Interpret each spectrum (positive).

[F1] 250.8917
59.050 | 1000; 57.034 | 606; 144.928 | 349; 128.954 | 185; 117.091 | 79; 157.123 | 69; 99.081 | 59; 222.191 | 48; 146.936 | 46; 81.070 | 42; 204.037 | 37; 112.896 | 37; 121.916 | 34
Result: No annotation. The spectrum may be mixed. RT = 7.6 min Energy setting: 35.

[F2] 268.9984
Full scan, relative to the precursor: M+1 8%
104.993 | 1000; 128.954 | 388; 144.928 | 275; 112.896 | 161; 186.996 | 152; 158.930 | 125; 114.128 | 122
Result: Probably not a sample metabolite as such: salt cluster ion, C6H9O6Na4+. Confidence 0.97. RT = 7.6 min Energy setting: 35.

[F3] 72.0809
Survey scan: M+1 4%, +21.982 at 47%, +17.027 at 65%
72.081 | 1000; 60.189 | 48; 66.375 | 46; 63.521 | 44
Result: Ion formula C4H10N+; adduct and structure open. This scan alone may not settle the call. RT = 7.7 min Energy setting: 35.

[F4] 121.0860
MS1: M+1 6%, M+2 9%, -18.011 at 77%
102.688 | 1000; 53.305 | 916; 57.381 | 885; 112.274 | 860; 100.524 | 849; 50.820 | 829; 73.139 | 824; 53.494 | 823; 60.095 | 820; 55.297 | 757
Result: Tentative composition C5H13O3+. This scan alone may not settle the call. Much of the strong signal is not assigned to this ion. RT = 7.7 min Energy setting: 35.

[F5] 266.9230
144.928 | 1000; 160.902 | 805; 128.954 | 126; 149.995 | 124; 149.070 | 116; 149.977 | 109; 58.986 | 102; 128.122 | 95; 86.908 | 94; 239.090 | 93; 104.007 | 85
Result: Likely inorganic or metal-containing ion. Confidence 0.80. The spectrum may be mixed. RT = 7.6 min Energy setting: 35.

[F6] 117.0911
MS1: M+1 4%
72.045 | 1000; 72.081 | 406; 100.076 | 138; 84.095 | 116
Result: Tentative composition C6H13O2+. Possibly formed in the source. Much of the strong signal is not assigned to this ion. RT = 7.7 min Energy setting: 35.

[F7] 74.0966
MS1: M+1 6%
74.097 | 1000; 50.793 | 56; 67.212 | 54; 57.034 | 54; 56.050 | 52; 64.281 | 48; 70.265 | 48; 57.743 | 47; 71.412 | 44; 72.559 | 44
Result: Ion formula C4H12N+; adduct and structure open. RT = 7.7 min Energy setting: 35.

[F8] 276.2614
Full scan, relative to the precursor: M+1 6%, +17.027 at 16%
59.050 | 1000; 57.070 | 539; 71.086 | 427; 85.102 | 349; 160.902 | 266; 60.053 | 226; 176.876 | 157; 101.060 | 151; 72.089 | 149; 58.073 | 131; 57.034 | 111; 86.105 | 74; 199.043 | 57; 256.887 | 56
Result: Likely formula C16H34O3 ([M+H]+, ion C16H35O3+). What was isolated is the M+1 isotope of that ion. Confidence 0.92. RT = 7.7 min Energy setting: 35.

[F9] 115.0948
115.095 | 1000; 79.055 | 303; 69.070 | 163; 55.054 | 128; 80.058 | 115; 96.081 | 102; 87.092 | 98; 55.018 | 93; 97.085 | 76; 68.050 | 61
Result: [M+H]+ of C6H11NO; best candidate, uncertain: Caprolactam, OC1=NCCCCC1. What was isolated is the M+1 isotope of that ion. Confidence 0.68. The spectrum may be mixed. RT = 7.7 min Energy setting: 35.

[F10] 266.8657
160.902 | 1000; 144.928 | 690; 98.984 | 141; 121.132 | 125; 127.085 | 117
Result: Likely inorganic or metal-containing ion. This scan alone may not settle the call. Confidence 0.78. RT = 7.6 min Energy setting: 35.

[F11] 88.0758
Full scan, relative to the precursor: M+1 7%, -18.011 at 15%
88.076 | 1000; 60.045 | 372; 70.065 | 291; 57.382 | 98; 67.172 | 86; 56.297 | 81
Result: Likely formula C4H9NO ([M+H]+, ion C4H10NO+). Confidence 0.95. RT = 7.7 min Energy setting: 35.
Fragment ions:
  60.045 C2H6NO+ (C2H4 lost)
  70.065 C4H8N+ (H2O lost)
  88.076 C4H10NO+ (precursor)
Candidates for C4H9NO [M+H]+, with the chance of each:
  N-ethylacetamide, CCNC(C)=O, p=0.12
  something else, p=0.88

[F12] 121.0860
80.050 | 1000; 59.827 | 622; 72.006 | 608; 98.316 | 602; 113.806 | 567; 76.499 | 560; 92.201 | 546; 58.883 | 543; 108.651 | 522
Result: Ion formula C5H13O3+; adduct and structure open. This scan alone may not settle the call. Much of the strong signal is not assigned to this ion. The spectrum may be mixed. RT = 7.7 min Energy setting: 35.

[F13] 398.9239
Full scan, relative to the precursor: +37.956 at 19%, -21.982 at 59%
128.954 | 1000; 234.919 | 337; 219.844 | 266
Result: Likely inorganic or metal-containing ion. This scan alone may not settle the call. Confidence 0.78. RT = 7.5 min Energy setting: 35.

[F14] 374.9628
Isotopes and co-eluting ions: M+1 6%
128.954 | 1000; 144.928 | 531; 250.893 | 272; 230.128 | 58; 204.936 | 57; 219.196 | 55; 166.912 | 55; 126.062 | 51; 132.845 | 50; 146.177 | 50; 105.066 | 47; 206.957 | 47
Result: Likely inorganic or metal-containing ion. This scan alone may not settle the call. Confidence 0.78. RT = 7.5 min Energy setting: 35.

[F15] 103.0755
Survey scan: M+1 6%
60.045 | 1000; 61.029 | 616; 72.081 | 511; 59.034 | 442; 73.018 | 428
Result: Likely formula C5H10O2 ([M+H]+, ion C5H11O2+). Much of the strong signal is not assigned to this ion. RT = 7.7 min Energy setting: 35.

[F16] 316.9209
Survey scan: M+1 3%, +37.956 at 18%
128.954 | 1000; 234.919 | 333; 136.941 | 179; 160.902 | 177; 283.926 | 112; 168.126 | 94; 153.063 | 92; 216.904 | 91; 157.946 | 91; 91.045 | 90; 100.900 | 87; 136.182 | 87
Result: Likely inorganic or metal-containing ion. Confidence 0.80. RT = 7.5 min Energy setting: 35.

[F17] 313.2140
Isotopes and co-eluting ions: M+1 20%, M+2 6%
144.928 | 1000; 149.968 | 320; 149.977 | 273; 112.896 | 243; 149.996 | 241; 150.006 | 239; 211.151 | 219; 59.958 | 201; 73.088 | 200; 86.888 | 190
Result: Ion formula C16H34KO3+; adduct and structure open. This ion alone may not settle the call. Much of the strong signal is not assigned to this ion. RT = 7.7 min Energy setting: 35.

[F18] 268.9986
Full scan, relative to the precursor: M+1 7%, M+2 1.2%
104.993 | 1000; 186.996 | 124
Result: Probably not a sample metabolite as such: salt cluster ion, C6H9O6Na4+. Confidence 0.97. RT = 7.5 min Energy setting: 35.

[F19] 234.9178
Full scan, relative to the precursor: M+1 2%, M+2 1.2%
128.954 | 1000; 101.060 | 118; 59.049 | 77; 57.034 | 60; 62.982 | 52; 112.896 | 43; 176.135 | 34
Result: Likely inorganic or metal-containing ion. Confidence 0.80. RT = 7.5 min Energy setting: 35.

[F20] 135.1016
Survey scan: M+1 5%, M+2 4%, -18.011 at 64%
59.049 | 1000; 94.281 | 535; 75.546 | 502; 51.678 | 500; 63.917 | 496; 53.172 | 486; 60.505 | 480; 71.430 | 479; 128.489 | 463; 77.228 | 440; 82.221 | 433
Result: Ion formula C6H15O3+; adduct and structure open. This scan alone may not settle the call. Much of the strong signal is not assigned to this ion. RT = 7.6 min Energy setting: 35.

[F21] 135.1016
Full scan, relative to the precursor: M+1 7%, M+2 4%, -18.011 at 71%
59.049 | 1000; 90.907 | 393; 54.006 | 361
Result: Likely formula C6H14O3 ([M+H]+, ion C6H15O3+). Confidence 0.83. RT = 7.7 min Energy setting: 35.
Fragment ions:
  59.049 C3H7O+ (C3H8O2 lost)
Candidates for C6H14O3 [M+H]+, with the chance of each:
  1,2,6-Hexanetriol, OCCCCC(O)CO, p=0.38
  Diglyme, COCCOCCOC, p=0.14
  poly(propylene glycol) macromolecule, CC(O)COC(C)CO, p=0.07
  something else, p=0.41

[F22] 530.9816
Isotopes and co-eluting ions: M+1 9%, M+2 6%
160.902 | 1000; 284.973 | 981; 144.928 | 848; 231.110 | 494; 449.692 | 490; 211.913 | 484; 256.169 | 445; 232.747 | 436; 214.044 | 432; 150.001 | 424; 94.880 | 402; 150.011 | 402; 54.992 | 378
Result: Likely inorganic or metal-containing ion. This scan alone may not settle the call. Confidence 0.78. RT = 7.5 min Energy setting: 35.

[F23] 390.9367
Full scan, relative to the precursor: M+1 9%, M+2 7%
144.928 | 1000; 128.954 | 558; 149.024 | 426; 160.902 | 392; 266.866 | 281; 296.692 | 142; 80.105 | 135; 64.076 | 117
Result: Likely inorganic or metal-containing ion. Confidence 0.80. RT = 7.5 min Energy setting: 35.

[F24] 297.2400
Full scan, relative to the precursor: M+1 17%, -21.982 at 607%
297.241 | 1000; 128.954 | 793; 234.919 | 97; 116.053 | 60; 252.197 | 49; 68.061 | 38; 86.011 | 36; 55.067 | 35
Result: Tentative composition C16H34NaO3+. This ion alone may not settle the call. RT = 7.5 min Energy setting: 35.

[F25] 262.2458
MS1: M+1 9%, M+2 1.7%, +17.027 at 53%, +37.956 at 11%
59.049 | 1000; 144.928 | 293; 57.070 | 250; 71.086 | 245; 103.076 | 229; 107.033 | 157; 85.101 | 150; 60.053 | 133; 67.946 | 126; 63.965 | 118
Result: Likely formula C15H32O3 ([M+H]+, ion C15H33O3+). Class: Organooxygen compounds. What was isolated is the M+1 isotope of that ion. Confidence 0.90. RT = 7.7 min Energy setting: 35.

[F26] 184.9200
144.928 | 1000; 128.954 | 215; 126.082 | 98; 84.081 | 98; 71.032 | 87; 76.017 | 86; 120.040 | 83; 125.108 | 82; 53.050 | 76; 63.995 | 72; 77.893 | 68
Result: Likely inorganic or metal-containing ion. This scan alone may not settle the call. Confidence 0.78. RT = 7.6 min Energy setting: 35.

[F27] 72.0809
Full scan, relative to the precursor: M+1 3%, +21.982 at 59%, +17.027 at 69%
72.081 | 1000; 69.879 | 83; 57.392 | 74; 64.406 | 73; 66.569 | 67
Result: Ion formula C4H10N+; adduct and structure open. This scan alone may not settle the call. RT = 7.6 min Energy setting: 35.

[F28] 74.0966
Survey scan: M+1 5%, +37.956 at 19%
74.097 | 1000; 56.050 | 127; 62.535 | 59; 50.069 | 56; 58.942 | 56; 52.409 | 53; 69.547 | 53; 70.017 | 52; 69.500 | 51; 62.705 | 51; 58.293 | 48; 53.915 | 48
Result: Tentative composition C4H12N+. RT = 7.6 min Energy setting: 35.

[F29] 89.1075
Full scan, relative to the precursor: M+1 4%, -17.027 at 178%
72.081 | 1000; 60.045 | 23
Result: Likely formula C4H12N2 ([M+H]+, ion C4H13N2+). Class: Organonitrogen compounds. Confidence 0.86. RT = 7.7 min Energy setting: 35.
Fragment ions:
  72.081 C4H10N+ (NH3 lost)
Candidates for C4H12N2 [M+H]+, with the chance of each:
  Putrescine, NCCCCN, p=0.37
  1,1-Dimethylethylenediamine, CN(C)CCN, p=0.05
  N-Ethylethylenediamine, CCNCCN, p=0.05
  something else, p=0.53

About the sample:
Sample origin: Vibrio cholerae
Acquired on: Thermo Fusion Orbitrap
Study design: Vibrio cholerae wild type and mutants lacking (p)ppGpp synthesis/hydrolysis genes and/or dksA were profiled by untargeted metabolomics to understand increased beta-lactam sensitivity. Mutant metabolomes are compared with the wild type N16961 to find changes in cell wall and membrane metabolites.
Material: bacterial cells
Strain: N16961 background
Method: hilic pos
Genotype: wild type
Study: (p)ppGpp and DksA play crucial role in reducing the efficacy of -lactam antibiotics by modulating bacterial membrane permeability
